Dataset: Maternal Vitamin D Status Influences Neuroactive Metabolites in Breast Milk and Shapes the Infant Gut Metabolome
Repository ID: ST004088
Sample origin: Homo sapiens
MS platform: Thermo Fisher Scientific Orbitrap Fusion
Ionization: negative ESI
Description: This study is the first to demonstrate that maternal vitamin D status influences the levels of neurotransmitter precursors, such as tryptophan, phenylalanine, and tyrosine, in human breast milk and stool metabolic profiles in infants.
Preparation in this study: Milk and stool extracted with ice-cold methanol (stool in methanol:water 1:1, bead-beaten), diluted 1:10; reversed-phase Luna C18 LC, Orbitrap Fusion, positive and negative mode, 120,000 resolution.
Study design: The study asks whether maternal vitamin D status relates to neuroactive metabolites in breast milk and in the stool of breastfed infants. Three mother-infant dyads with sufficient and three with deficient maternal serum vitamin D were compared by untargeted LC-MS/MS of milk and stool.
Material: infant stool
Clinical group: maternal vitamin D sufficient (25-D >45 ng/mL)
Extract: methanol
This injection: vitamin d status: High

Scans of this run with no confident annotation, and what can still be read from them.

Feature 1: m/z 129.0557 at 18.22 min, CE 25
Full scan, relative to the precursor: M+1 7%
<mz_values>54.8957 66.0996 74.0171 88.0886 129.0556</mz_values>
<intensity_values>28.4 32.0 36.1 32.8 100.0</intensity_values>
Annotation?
Ion formula probably C6H9O3-.

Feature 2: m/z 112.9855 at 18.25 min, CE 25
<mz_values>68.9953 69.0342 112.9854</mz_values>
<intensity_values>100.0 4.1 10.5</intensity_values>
<ion>"CF3- loss of CO2" "" "C2F3O2- (precursor)"</ion>
Best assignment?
Likely Trifluoroacetic acid, O=C(O)C(F)(F)F (C2HF3O2, [M-H]-).
Structure candidates for C2HF3O2 [M-H]-, most likely first: Trifluoroacetic acid, O=C(O)C(F)(F)F: 72% | 2,2-difluoro-2-hydroxyacetyl fluoride, O=C(F)C(O)(F)F: 3% | something else: 25%

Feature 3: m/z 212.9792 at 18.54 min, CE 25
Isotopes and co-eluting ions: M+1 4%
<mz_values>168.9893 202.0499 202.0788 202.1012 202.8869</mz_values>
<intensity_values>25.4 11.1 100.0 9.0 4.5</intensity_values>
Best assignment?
Ion formula C4F7O2-; adduct and structure open. Some main peaks are unassigned, so the spectrum may be mixed.

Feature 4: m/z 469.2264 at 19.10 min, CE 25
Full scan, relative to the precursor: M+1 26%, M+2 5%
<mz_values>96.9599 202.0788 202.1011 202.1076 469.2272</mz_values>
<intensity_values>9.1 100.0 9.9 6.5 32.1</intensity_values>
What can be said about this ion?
Probably not a sample metabolite as such: magnesium adduct ion, MgC18H36N3O8Na-.

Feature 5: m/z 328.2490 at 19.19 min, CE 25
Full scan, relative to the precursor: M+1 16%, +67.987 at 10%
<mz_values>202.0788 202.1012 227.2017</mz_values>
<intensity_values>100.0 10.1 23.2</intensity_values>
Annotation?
C18H34NO4-; most likely C18H35NO4 as [M-H]-. No structure assigned. Some main peaks are unassigned, so the spectrum may be mixed.

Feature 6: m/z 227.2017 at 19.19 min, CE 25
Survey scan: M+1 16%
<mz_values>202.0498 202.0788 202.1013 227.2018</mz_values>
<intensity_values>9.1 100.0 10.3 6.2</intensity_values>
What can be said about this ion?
Ion formula probably C14H27O2-. Some main peaks are unassigned, so the spectrum may be mixed.

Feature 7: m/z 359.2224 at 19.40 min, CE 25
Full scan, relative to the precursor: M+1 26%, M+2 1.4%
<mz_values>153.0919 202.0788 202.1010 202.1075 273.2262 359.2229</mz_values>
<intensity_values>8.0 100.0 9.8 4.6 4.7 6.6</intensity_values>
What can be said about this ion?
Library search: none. Ranked ion formulas (unconfirmed): C22H31O4- (29% of fragment height).

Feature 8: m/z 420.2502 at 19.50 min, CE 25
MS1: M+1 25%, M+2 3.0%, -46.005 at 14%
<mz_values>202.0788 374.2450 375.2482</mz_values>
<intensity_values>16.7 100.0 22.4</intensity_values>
<ion>"" "C21H32N3O3- loss of CH2O2" ""</ion>
Which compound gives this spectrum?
Ion formula probably C22H34N3O5-.

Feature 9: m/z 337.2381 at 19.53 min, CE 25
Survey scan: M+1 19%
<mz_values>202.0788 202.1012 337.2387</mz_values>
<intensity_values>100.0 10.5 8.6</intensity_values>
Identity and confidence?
Ion formula probably C20H33O4-. Some main peaks are unassigned, so the spectrum may be mixed.

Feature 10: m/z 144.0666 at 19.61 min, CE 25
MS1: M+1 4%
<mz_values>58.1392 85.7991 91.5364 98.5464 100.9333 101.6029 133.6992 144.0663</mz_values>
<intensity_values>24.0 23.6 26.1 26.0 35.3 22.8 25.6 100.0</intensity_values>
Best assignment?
Ion formula C6H10NO3-; adduct and structure open. A better scan would help confirm this. Some main peaks are unassigned, so the spectrum may be mixed.

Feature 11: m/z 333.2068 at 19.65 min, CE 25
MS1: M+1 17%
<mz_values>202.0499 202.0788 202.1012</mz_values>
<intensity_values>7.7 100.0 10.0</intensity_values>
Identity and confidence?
Ion formula probably C20H29O4-. Some main peaks are unassigned, so the spectrum may be mixed.

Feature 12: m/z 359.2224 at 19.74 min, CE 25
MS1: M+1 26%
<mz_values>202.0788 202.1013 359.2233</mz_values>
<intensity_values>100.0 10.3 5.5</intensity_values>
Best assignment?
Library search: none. Ranked ion formulas (unconfirmed): C22H31O4- (17% of fragment height).

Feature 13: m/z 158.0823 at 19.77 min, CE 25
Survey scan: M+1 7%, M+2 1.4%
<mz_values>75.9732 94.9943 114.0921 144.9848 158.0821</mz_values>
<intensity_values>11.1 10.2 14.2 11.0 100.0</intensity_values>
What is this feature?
C7H12NO3-; most likely C7H13NO3 as [M-H]-. No structure assigned.

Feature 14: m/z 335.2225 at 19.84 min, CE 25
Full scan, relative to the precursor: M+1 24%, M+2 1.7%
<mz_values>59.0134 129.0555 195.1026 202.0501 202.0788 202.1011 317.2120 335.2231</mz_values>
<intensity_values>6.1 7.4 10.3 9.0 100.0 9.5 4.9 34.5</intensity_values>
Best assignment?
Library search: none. Formula: undetermined.

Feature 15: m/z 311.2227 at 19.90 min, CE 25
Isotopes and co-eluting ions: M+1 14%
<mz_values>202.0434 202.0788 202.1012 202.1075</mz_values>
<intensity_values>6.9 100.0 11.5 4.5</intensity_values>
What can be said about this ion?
Ion formula probably C18H31O4-. Some main peaks are unassigned, so the spectrum may be mixed.
